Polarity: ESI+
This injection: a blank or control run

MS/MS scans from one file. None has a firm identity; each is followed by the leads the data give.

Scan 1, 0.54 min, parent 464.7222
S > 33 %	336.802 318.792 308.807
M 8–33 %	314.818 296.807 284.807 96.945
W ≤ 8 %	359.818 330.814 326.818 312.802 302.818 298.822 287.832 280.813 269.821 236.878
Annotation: Reads as inorganic or metal-containing ion. Confidence 0.80.

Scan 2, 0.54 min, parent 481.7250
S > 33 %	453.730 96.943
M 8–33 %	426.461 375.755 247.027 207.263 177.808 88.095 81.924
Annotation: Reads as inorganic or metal-containing ion. Confidence 0.65.

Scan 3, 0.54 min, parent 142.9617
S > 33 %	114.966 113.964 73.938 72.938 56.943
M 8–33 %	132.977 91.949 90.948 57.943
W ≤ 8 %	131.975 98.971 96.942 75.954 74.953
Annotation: Reads as inorganic or metal-containing ion. Confidence 0.80.

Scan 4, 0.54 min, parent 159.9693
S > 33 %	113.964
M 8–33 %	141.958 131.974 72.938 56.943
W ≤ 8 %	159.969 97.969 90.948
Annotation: Reads as inorganic or metal-containing ion. Confidence 0.80.

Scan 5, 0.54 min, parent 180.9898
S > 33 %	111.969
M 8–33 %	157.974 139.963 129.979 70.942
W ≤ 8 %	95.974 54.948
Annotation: Reads as inorganic or metal-containing ion. Confidence 0.80.

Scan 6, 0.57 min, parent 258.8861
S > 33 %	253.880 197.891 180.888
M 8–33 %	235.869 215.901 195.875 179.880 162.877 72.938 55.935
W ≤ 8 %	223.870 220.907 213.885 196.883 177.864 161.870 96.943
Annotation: Reads as inorganic or metal-containing ion. Confidence 0.80.

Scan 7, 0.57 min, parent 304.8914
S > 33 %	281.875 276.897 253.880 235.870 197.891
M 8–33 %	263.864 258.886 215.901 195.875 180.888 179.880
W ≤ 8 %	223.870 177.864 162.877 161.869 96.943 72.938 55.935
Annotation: Reads as inorganic or metal-containing ion. Confidence 0.80.

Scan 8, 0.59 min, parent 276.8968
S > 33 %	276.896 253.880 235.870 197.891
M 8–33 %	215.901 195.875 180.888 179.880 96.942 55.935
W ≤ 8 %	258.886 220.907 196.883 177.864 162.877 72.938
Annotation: Reads as inorganic or metal-containing ion. Confidence 0.80.

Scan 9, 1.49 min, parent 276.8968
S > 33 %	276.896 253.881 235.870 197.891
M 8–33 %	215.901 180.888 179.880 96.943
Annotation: Reads as inorganic or metal-containing ion. Confidence 0.80.

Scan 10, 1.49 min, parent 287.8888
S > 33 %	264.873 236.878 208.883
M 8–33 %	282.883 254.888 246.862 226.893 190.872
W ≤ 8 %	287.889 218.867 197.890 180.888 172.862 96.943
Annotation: Reads as inorganic or metal-containing ion. Confidence 0.80.

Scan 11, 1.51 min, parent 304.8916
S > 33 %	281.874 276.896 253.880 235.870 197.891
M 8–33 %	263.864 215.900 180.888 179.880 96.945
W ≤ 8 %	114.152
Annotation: Reads as inorganic or metal-containing ion. Confidence 0.80.

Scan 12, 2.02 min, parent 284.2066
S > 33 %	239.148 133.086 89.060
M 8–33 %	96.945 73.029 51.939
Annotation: Ion formula C12H30NO6+; adduct and structure open. Likely class: Organooxygen compounds. Confidence 0.98.
Peaks:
- 133.086 C6H13O3+
- 89.060 C4H9O2+
- 73.029 C3H5O2+

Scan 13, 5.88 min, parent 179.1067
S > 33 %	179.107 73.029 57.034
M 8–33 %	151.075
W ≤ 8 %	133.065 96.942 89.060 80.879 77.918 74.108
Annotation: Ion formula probably C11H15O2+. The call may need more than this one scan. Confidence 0.84.
Peaks:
- 179.107 C11H15O2+ precursor
- 151.075 C9H11O2+ loss of C2H4
- 133.065 C9H9O+ loss of C2H6O
- 73.029 C3H5O2+
- 57.034 C3H5O+
Candidates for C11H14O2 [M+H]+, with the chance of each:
- 1-(4-ethoxyphenyl)propan-1-one, CCOc1ccc(C(=O)CC)cc1 (0.33)
- something else (0.67)

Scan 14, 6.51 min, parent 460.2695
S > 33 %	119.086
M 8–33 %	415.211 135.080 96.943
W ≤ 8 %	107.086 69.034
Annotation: Ranked ion formulas (unconfirmed): C26H38NO6+, score 0.84. If C26H38NO6+: fragment formulas: 415.211 C24H31O6+, 135.080 C9H11O+, 119.086 C9H11+, 107.086 C8H11+.

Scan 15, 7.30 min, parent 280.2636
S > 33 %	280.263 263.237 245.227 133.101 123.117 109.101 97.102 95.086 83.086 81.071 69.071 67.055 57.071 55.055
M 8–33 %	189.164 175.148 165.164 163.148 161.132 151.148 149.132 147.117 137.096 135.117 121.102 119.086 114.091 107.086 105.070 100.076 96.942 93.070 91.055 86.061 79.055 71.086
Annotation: Ion formula C18H34NO+; adduct and structure open. Likely class: Fatty Acyls. Confidence 1.00.
Peaks:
- 280.263 C18H34NO+ precursor
- 263.237 C18H31O+ loss of NH3
- 245.227 C18H29+ loss of H2O + NH3
- 165.164 C12H21+
- 163.148 C12H19+
- 151.148 C11H19+
- 149.132 C11H17+
- 147.117 C11H15+
- 137.096 C9H13O+
- 135.117 C10H15+
- 133.101 C10H13+
- 123.117 C9H15+
- 121.102 C9H13+
- 119.086 C9H11+
- 114.091 C6H12NO+
- 109.101 C8H13+
- 107.086 C8H11+
- 105.070 C8H9+
- 100.076 C5H10NO+
- 97.102 C7H13+
- 95.086 C7H11+
- 93.070 C7H9+
- 91.055 C7H7+
- 86.061 C4H8NO+
- 83.086 C6H11+
- 81.071 C6H9+
- 79.055 C6H7+
- 71.086 C5H11+
- 69.071 C5H9+
- 67.055 C5H7+
- 57.071 C4H9+
- 55.055 C4H7+

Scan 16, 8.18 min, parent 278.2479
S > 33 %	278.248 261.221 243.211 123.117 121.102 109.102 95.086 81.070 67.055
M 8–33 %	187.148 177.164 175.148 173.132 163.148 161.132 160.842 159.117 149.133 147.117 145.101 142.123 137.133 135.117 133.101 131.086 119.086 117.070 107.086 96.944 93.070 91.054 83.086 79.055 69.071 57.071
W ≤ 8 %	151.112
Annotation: Probably FA 18:3 amide, C18H31NO, as [M+H]+. Confidence 0.74.
Peaks:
- 278.248 C18H32NO+ precursor
- 261.221 C18H29O+ loss of NH3
- 243.211 C18H27+ loss of H2O + NH3
- 177.164 C13H21+
- 175.148 C13H19+
- 163.148 C12H19+
- 161.132 C12H17+
- 151.112 C10H15O+
- 149.133 C11H17+
- 147.117 C11H15+
- 145.101 C11H13+
- 142.123 C8H16NO+
- 137.133 C10H17+
- 135.117 C10H15+
- 133.101 C10H13+
- 131.086 C10H11+
- 123.117 C9H15+
- 121.102 C9H13+
- 119.086 C9H11+
- 117.070 C9H9+
- 109.102 C8H13+
- 107.086 C8H11+
- 95.086 C7H11+
- 93.070 C7H9+
- 91.054 C7H7+
- 83.086 C6H11+
- 81.070 C6H9+
- 79.055 C6H7+
- 69.071 C5H9+
- 67.055 C5H7+
- 57.071 C4H9+
